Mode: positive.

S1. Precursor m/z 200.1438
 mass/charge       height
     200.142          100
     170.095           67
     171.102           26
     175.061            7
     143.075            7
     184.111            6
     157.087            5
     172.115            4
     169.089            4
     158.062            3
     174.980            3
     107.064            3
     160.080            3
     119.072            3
Likely formula C14H17N ([M+H]+, ion C14H18N+). A better scan would help confirm this. Confidence 0.82. Eluted at 3.4 min.

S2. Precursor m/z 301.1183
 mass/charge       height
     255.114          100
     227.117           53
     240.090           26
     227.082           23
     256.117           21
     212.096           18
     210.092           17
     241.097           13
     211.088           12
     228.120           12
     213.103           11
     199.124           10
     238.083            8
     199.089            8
Losses from the precursor: CH2O2 to 255.114, C2H4O2 to 241.097, C2H2O3 to 227.117. Main product ions: 255.114 C15H15N2O2+, 241.097 C14H13N2O2+, 227.117 C14H15N2O+, 227.082 C13H11N2O2+, 213.103 C13H13N2O+, 210.092 C14H12NO+. Likely formula C16H16N2O4 ([M+H]+, ion C16H17N2O4+). Confidence 0.82. Eluted at 3.6 min.

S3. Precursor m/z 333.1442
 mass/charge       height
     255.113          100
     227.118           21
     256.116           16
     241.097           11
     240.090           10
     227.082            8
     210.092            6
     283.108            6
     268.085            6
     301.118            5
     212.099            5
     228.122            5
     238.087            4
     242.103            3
Main product ions: 255.113 C15H15N2O2+, 241.097 C14H13N2O2+, 227.118 C14H15N2O+, 227.082 C13H11N2O2+. Likely formula C17H20N2O5 ([M+H]+, ion C17H21N2O5+). Confidence 0.90. Eluted at 3.6 min.

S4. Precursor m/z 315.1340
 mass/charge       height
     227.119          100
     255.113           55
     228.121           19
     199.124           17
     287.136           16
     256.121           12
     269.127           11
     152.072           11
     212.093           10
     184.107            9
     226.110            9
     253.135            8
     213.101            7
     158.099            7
Losses from the precursor: CH2O2 to 269.127, C2H4O2 to 255.113. Ion formula probably C17H19N2O4+. Another ion of the same compound would help confirm this. Eluted at 3.9 min.

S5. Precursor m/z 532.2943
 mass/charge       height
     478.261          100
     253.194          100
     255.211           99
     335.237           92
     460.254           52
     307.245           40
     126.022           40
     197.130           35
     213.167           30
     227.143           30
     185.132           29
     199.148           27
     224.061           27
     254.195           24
Losses from the precursor: 3 H2O to 478.261. Assigned ions: 478.261 C26H40NO5S+, 255.211 C19H27+, 253.194 C19H25+. Likely formula C26H45NO8S ([M+H]+, ion C26H46NO8S+). Confidence 0.89. Eluted at 4.0 min.
Chance of each structure for C26H45NO8S [M+H]+: CC(CC(O)C(=O)NCCS(=O)(=O)O)C1CCC2C3C(O)CC4CC(O)CCC4(C)C3CC(O)C12C (45%); CC(CC(O)C(=O)NCCS(=O)(=O)O)C1CC(O)C2C3C(O)CC4CC(O)CCC4(C)C3CCC12C (7%); something else (48%)

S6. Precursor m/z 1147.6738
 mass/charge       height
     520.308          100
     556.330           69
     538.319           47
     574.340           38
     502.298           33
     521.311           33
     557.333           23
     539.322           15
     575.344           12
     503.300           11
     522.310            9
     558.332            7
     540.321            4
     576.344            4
Composition C58H103N2O16S2+; not identified further. Some main peaks are unassigned, so the spectrum may be mixed. Eluted at 4.3 min.

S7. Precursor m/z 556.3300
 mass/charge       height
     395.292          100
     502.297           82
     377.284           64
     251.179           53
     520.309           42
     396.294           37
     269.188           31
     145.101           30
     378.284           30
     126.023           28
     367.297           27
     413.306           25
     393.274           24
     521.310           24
Losses from the precursor: 2 H2O to 520.309, 3 H2O to 502.297. Fragment formulas: 502.297 C29H44NO4S+, 377.284 C27H37O+. Composition C29H50NO7S+; not identified further. Confidence 0.99. Eluted at 4.5 min.
Chance of each structure for C29H49NO7S [M+H]+: CC(CCCC(C)C1CCC2C3C(O)CC4CC(=O)CCC4(C)C3CC(O)C12C)C(=O)NCCS(=O)(=O)O (in silico) (10%); something else (90%)

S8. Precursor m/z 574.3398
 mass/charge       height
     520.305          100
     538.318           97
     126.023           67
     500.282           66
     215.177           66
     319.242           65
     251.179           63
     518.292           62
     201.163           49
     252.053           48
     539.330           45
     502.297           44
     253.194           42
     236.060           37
Losses from the precursor: 2 H2O to 538.318. Main product ions: 538.318 C29H48NO6S+, 251.179 C19H23+, 201.163 C15H21+. [M+H]+ of C29H51NO8S; a weak lead is CC(CCC(O)C(C)C(=O)NCCS(=O)(=O)O)C1CCC2C3C(O)CC4CC(O)CCC4(C)C3CC(O)C12C or something close to it. Class: Steroids and steroid derivatives. Confidence 0.69. Eluted at 4.5 min.

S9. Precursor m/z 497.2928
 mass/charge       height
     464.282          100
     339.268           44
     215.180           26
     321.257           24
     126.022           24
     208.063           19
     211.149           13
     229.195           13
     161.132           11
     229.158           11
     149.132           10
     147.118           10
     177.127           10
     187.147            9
Composition C27H45O6S+; not identified further. A better scan would help confirm this. Eluted at 4.7 min.

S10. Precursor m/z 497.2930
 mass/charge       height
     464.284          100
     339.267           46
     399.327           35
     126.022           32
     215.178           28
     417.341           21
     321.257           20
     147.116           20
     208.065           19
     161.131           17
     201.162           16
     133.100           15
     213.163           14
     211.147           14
Composition C27H45O6S+; not identified further. A better scan would help confirm this. Eluted at 4.7 min.

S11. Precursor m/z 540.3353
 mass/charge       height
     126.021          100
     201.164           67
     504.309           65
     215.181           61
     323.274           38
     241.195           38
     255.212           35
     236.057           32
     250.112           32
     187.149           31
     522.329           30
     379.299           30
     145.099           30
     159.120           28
Composition C29H50NO6S+; not identified further. Another ion of the same compound would help confirm this. Eluted at 4.7 min.

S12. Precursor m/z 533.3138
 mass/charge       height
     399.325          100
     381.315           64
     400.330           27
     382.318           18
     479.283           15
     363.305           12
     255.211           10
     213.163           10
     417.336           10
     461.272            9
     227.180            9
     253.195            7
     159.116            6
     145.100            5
Losses from the precursor: 3 H2O to 479.283. Composition C27H49O8S+; not identified further. A better scan would help confirm this. Some main peaks are unassigned, so the spectrum may be mixed. Eluted at 4.7 min.

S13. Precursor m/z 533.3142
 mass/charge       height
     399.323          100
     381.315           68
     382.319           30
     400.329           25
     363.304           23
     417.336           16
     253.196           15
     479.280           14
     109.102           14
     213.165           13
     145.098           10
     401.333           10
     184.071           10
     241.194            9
Composition C27H49O8S+; not identified further. A better scan would help confirm this. Some main peaks are unassigned, so the spectrum may be mixed. Eluted at 4.7 min.

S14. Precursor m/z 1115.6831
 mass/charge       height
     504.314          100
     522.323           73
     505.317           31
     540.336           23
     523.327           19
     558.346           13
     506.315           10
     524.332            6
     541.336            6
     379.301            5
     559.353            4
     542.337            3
Composition C58H103N2O14S2+; not identified further. Eluted at 4.8 min.

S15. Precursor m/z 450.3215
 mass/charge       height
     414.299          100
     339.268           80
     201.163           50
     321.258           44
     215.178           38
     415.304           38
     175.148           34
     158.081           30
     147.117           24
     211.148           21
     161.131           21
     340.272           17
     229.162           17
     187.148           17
Peaks explained: 414.299 C26H40NO3+, 339.268 C24H35O+. Likely Glycoursodeoxycholic acid, CC(CCC(=O)NCC(=O)O)C1CCC2C3C(O)CC4CC(O)CCC4(C)C3CCC12C (C26H43NO5, [M+H]+). Class: Steroids and steroid derivatives. Confidence 0.83. Eluted at 5.0 min.
Chance of each structure for C26H43NO5 [M+H]+: Glycoursodeoxycholic acid, CC(CCC(=O)NCC(=O)O)C1CCC2C3C(O)CC4CC(O)CCC4(C)C3CCC12C (83%); glycodeoxycholic acid, CC(CCC(=O)NCC(=O)O)C1CCC2C3CCC4CC(O)CCC4(C)C3CC(O)C12C (3%); something else (14%)

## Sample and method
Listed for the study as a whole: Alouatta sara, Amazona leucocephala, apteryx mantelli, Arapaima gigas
Acquired on: maXis
Sample metadata: extract: methanol (100%); method: positive ESI, C18, maXis qTOF; order: squamata; material: gall bladder
Data set: BileAcid - AnimalExtracts 88 positive
